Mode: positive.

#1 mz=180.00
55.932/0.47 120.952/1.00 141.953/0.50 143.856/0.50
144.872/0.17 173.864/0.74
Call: Likely inorganic or metal-containing ion. (p = 0.80). tR 1188 s.

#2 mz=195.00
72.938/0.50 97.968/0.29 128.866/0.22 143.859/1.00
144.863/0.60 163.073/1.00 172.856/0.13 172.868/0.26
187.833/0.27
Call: Likely inorganic or metal-containing ion. (p = 0.80). tR 1188 s.

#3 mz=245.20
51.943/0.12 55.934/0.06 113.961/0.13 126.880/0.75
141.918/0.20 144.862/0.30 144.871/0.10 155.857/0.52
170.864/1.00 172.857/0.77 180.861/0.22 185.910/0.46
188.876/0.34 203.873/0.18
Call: Likely inorganic or metal-containing ion. A better scan would help confirm this. (p = 0.78). tR 1188 s.

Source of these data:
Sample origin: Mus musculus
Mass spectrometer: ABI Sciex 5600 TripleTOF
This injection: treatment: none (chow diet); genotype: wild type; material: serum; chromatography: Reversed phase; ACQUITY UPLC BEH C18 (100 x 2.1mm,1.7um)
Title: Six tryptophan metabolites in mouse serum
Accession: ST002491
